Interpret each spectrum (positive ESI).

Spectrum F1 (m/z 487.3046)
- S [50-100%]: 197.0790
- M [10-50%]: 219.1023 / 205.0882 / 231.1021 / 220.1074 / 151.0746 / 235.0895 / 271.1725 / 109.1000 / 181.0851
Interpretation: The ion is C29H43O6+. This scan alone may not settle the call. Observed at 329 s.

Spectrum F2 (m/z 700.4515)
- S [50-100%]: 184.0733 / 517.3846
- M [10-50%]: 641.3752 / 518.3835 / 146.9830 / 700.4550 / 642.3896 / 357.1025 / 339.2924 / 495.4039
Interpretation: The ion is C35H68NNaO9P+. Class: Glycerophospholipids. This scan alone may not settle the call. Estimated probability 0.91. Observed at 344 s.
Fragment ions: 700.4550 C35H68NNaO9P+ (precursor); 641.3752 C32H59NaO9P+; 517.3846 C30H54NaO5+; 495.4039 C30H55O5+; 339.2924 C24H37N+•; 146.9830 C4H4O4P+

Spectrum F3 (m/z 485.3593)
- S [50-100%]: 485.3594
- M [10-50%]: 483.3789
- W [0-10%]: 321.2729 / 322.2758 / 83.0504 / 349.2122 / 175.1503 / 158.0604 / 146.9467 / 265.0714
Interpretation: Best ion formula, uncertain: C29H50NaO4+. This ion alone may not settle the call. Observed at 345 s.

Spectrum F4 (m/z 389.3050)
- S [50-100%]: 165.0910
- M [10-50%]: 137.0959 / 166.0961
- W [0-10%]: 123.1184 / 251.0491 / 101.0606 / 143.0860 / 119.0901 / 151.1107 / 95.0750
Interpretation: C25H41O3+; most likely C25H40O3 as [M+H]+. No structure assigned. This scan alone may not settle the call. Estimated probability 0.80. Observed at 347 s.
Fragment ions: 165.0910 C10H13O2+; 137.0959 C9H13O+
Chance of each structure for C25H40O3 [M+H]+: CC(=O)C(C)CCCC(C)CCCC1(C)CCc2c(C)c(O)c(C)c(C)c2O1, p=36%; CCCCCCCCCCC1(C)CCc2c(C)c(OC(C)=O)c(C)c(C)c2O1, p=4%; something else, p=60%

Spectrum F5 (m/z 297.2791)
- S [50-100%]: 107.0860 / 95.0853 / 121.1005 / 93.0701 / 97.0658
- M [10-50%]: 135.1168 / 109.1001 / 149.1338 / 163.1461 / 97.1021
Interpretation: Tentatively the lipid FA 18:1 methyl ester (C19H36O2, [M+H]+). Estimated probability 0.54. Observed at 348 s.
Fragment ions: 135.1168 C10H15+; 121.1005 C9H13+; 109.1001 C8H13+; 107.0860 C8H11+; 95.0853 C7H11+; 93.0701 C7H9+

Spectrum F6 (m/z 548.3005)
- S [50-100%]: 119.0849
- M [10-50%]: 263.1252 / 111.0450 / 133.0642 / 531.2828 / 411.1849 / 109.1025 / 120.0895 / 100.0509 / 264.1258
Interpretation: Best ion formula, uncertain: C34H38N5O2+. Estimated probability 0.53. Observed at 350 s.
Fragment ions: 264.1258 C17H16N2O+•; 133.0642 C9H9O+; 119.0849 C9H11+; 100.0509 C3H6N3O+

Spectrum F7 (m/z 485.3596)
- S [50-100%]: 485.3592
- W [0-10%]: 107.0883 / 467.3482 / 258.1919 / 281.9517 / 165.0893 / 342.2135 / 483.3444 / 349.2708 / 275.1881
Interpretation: Best ion formula, uncertain: C29H50NaO4+. This ion alone may not settle the call. Observed at 366 s.

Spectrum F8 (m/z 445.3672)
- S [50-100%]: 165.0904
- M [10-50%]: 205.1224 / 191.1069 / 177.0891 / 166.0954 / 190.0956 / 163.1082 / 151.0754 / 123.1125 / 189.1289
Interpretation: Best ion formula, uncertain: C29H49O3+. Class: Prenol lipids. Estimated probability 0.80. Observed at 368 s.
Fragment ions: 205.1224 C13H17O2+; 191.1069 C12H15O2+; 165.0904 C10H13O2+; 151.0754 C9H11O2+

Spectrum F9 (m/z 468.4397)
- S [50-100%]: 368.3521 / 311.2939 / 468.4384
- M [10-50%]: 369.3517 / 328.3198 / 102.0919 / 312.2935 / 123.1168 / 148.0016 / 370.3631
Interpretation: Tentatively CCCCCCCCCCCCCCCCCC(=O)OCCN1C(C)(C)CC(O)CC1(C)C or a related isomer (C29H57NO3, [M+H]+). Class: Fatty Acyls. Estimated probability 0.52. Observed at 372 s.
Fragment ions: 468.4384 C29H58NO3+ (precursor); 369.3517 C27H45+; 368.3521 C23H46NO2+; 328.3198 C20H42NO2+; 311.2939 C20H39O2+; 123.1168 C9H15+; 102.0919 C5H12NO+
Chance of each structure for C29H57NO3 [M+H]+: CCCCCCCCCCCCCCCCCC(=O)OCCN1C(C)(C)CC(O)CC1(C)C, p=36%; something else, p=64%

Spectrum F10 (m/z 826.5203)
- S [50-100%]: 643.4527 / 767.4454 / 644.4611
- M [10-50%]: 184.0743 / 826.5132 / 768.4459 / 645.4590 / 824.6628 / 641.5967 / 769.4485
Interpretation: Best ion formula, uncertain: C42H78NNaO11P+. Estimated probability 0.59. Observed at 375 s.
Fragment ions: 826.5132 C42H78NNaO11P+ (precursor); 767.4454 C39H69NaO11P+; 184.0743 C12H10NO+

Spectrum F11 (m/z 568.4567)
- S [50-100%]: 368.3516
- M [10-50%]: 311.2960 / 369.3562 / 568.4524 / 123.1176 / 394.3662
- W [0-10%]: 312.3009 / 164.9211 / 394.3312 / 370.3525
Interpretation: Best ion formula, uncertain: C33H62NO6+. This scan alone may not settle the call. Estimated probability 0.78. Observed at 377 s.
Fragment ions: 568.4524 C33H62NO6+ (precursor); 394.3662 C25H48NO2+; 394.3312 C24H44NO3+; 368.3516 C23H46NO2+

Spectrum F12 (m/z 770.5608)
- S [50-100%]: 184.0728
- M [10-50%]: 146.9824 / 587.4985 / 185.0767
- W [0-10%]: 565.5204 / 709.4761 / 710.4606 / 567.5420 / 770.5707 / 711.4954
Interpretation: Best ion formula, uncertain: C41H82NNaO8P+. This scan alone may not settle the call. Estimated probability 0.66. Observed at 379 s.
Fragment ions: 711.4954 C38H73NaO8P+; 587.4985 C36H68NaO4+; 146.9824 C2H5NaO4P+

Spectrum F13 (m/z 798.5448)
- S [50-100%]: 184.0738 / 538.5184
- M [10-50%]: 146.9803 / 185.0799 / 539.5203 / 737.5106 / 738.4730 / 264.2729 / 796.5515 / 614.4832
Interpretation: Probably PI-Cer 34:0;O3, C40H80NO12P, as [M+H]+. This scan alone may not settle the call. Estimated probability 0.70. Observed at 379 s.
Fragment ions: 614.4832 C39H67O3P+•; 538.5184 C34H68NO3+; 184.0738 C5H15NO4P+; 146.9803 C3HNO6+•

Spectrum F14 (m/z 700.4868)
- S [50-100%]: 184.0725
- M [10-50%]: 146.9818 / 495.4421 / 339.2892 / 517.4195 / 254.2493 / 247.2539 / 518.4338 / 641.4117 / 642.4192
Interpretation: Best ion formula, uncertain: C36H72NNaO8P+. Class: Glycerophospholipids. Estimated probability 0.76. Observed at 390 s.
Fragment ions: 641.4117 C33H63NaO8P+; 517.4195 C31H58NaO4+; 339.2892 C21H39O3+; 146.9818 C2H5NaO4P+

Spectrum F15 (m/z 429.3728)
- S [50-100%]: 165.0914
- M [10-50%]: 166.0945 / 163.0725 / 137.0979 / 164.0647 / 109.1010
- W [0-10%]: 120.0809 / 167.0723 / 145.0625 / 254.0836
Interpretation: The ion is C29H49O2+. This scan alone may not settle the call. Estimated probability 0.97. Observed at 396 s.
Fragment ions: 165.0914 C10H13O2+; 109.1010 C8H13+

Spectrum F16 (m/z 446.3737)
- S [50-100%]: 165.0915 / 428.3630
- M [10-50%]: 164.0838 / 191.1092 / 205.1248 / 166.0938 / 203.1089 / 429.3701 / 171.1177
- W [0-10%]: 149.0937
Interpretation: Losses from the precursor: H2O to 428.3630. Small ions: 165.0915 C10H13O2+. Ranked ion formulas (unconfirmed): C25H53NO3P+, score 0.28. Observed at 400 s.

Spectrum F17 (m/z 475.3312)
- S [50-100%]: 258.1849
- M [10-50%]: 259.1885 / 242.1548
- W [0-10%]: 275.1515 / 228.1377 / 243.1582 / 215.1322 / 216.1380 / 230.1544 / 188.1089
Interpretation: Best ion formula, uncertain: C31H43N2O2+. This scan alone may not settle the call. Estimated probability 0.73. Observed at 406 s.
Fragment ions: 258.1849 C17H24NO+; 228.1377 C15H18NO+; 216.1380 C14H18NO+

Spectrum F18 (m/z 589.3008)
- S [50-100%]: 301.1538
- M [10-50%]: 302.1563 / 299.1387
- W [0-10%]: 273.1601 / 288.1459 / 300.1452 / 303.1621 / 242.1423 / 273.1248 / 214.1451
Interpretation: Tentatively CCC1=C(C)C(=O)NC1=Cc1[nH]c(Cc2[nH]c(CC3=NC(=O)C(C)=C3CC)c(CCC(=O)O)c2C)c(C)c1CCC(=O)O or a related isomer (C33H40N4O6, [M+H]+). Class: Tetrapyrroles and derivatives. Estimated probability 0.51. Observed at 409 s.
Fragment ions: 301.1538 C17H21N2O3+; 299.1387 C17H19N2O3+
Chance of each structure for C33H40N4O6 [M+H]+: CCC1=C(C)C(=Cc2[nH]c(Cc3[nH]c(C=C4NC(=O)C(CC)=C4C)c(C)c3CCC(=O)O)c(CCC(=O)O)c2C)NC1=O, p=25%; CCC1=C(C)C(=Cc2[nH]c(Cc3[nH]c(C=C4NC(=O)C(C)=C4CC)c(C)c3CCC(=O)O)c(CCC(=O)O)c2C)NC1=O, p=20%; CCC1=C(C)C(=O)N=C1Cc1[nH]c(Cc2[nH]c(CC3=NC(=O)C(C)=C3CC)c(C)c2CCC(=O)O)c(CCC(=O)O)c1C, p=6%; CCC1=C(C)C(=O)NC1=Cc1[nH]c(Cc2[nH]c(CC3=NC(=O)C(C)=C3CC)c(CCC(=O)O)c2C)c(C)c1CCC(=O)O, p=4%; something else, p=45%

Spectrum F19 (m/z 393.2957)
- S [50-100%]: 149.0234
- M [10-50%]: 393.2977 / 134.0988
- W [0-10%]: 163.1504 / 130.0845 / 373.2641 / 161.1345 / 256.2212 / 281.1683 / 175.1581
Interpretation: The ion is C22H42NaO4+. This scan alone may not settle the call. Observed at 414 s.

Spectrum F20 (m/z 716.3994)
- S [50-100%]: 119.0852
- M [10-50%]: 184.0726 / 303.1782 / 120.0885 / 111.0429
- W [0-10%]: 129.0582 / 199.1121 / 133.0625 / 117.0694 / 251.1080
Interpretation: Small ions: 119.0852 C9H11+, 117.0694 C9H9+. Observed at 414 s.

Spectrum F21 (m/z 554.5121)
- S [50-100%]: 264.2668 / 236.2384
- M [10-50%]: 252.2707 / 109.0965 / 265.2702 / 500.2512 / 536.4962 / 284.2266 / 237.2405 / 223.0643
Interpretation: Tentatively the lipid Cer 34:1;O3 (C34H67NO4, [M+H]+). Observed at 416 s.

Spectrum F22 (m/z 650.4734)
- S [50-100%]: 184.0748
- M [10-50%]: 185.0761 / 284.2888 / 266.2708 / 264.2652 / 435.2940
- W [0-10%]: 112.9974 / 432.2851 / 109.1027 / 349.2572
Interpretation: Probably PC 26:0, C34H68NO8P, as [M+H]+. Estimated probability 0.80. Observed at 416 s.
Fragment ions: 432.2851 C22H43NO5P+; 184.0748 C12H10NO+

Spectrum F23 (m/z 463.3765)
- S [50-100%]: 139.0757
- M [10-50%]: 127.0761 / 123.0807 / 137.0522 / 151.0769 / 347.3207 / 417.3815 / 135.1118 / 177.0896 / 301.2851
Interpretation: Best ion formula, uncertain: C29H51O4+. Estimated probability 0.54. Observed at 423 s.
Fragment ions: 139.0757 C8H11O2+; 127.0761 C7H11O2+; 123.0807 C8H11O+

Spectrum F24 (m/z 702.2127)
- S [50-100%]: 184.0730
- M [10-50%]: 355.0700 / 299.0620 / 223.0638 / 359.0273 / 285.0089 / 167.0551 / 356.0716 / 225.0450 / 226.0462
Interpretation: Likely siloxane background ion. Estimated probability 0.95. Observed at 428 s.

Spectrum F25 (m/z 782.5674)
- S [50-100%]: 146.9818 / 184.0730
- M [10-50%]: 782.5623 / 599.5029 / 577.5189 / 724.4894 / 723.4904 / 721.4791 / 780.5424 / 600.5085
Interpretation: Best ion formula, uncertain: C44H81NO8P+. Class: Glycerophospholipids. Estimated probability 0.76. Observed at 438 s.
Fragment ions: 782.5623 C44H81NO8P+ (precursor); 724.4894 C40H71NO8P+; 723.4904 C41H72O8P+; 599.5029 C39H67O4+; 577.5189 C37H69O4+; 184.0730 C5H15NO4P+

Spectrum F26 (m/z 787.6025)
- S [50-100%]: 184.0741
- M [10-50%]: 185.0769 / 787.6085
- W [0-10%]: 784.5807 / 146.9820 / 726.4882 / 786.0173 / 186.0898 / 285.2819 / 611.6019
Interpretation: Best ion formula, uncertain: C44H85NO8P+. The selected precursor is its M+1 isotope peak. Observed at 439 s.

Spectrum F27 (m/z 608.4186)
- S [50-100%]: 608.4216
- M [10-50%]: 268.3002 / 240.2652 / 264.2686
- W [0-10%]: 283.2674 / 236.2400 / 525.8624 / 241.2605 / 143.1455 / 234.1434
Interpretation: Best ion formula, uncertain: C36H60NNaO3P+. This ion alone may not settle the call. Observed at 440 s.

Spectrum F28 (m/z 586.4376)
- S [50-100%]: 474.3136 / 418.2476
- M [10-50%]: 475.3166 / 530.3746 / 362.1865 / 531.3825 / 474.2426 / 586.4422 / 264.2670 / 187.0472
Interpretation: C36H61NO3P+; most likely C36H60NO3P as [M+H]+. No structure assigned. Class: Benzene and substituted derivatives. This scan alone may not settle the call. Estimated probability 0.77. Observed at 441 s.
Fragment ions: 586.4422 C36H61NO3P+ (precursor); 531.3825 C32H54NO3P+•; 530.3746 C32H53NO3P+; 474.3136 C28H45NO3P+; 418.2476 C24H37NO3P+; 362.1865 C20H29NO3P+; 264.2670 C18H34N+
Chance of each structure for C36H60NO3P [M+H]+: CCCCN(CCCC)P(=O)(Oc1ccc(C(C)(C)C)cc1C(C)(C)C)Oc1ccc(C(C)(C)C)cc1C(C)(C)C (in silico), p=9%; CC(C)(C)c1cc(C(C)(C)C)c(OP(N)(=O)Oc2c(C(C)(C)C)cc(C(C)(C)C)cc2C(C)(C)C)c(C(C)(C)C)c1 (in silico), p=3%; something else, p=88%

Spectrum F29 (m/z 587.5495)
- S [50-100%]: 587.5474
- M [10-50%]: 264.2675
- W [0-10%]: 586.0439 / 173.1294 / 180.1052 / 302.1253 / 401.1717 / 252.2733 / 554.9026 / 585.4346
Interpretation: Best ion formula, uncertain: C38H71N2O2+. Observed at 447 s.

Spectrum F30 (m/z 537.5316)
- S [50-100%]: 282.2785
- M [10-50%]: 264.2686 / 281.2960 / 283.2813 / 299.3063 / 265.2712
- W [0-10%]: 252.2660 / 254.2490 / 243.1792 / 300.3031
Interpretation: Tentatively N-[2-(hexadecanoylamino)ethyl]hexadecanamide, CCCCCCCCCCCCCCCC(=O)NCCNC(=O)CCCCCCCCCCCCCCC or a related isomer (C34H68N2O2, [M+H]+). This scan alone may not settle the call. Estimated probability 0.69. Observed at 448 s.
Fragment ions: 299.3063 C18H39N2O+; 282.2785 C18H36NO+; 281.2960 C18H37N2+; 264.2686 C18H34N+
Chance of each structure for C34H68N2O2 [M+H]+: N-[2-(hexadecanoylamino)ethyl]hexadecanamide, CCCCCCCCCCCCCCCC(=O)NCCNC(=O)CCCCCCCCCCCCCCC, p=69%; something else, p=31%

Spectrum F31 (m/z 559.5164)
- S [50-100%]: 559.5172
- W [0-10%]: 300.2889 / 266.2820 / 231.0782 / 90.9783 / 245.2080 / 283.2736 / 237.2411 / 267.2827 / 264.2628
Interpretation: Best ion formula, uncertain: C34H68N2NaO2+. This ion alone may not settle the call. Observed at 449 s.

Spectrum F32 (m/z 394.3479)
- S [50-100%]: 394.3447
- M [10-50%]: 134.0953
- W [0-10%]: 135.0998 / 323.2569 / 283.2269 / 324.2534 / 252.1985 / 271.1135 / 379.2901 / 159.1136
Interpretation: The ion is C28H44N+. This scan alone may not settle the call. Observed at 450 s.

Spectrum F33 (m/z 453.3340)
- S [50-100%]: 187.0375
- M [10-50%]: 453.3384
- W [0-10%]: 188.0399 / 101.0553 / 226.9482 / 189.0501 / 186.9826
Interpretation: Best ion formula, uncertain: C28H46NaO3+. This ion alone may not settle the call. Observed at 451 s.

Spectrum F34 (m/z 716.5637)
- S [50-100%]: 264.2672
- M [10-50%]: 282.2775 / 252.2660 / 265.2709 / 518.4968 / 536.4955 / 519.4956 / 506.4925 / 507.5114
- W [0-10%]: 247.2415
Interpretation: Probably HexCer 34:1;O3, C40H77NO9, as [M+H]+. Estimated probability 0.76. Observed at 451 s.
Fragment ions: 536.4955 C38H64O+•; 507.5114 C34H67O2+; 506.4925 C33H64NO2+; 282.2775 C18H36NO+; 264.2672 C18H34N+; 247.2415 C18H31+

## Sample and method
Sample origin: Mus musculus
Mass spectrometer: impact
Study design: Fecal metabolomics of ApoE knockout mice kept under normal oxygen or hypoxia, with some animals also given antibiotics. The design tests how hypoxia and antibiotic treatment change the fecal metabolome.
Genotype: ApoE knockout
Material: feces
Dataset: ApoE-Knockout Mice Hypoxia Antibiotics
Repository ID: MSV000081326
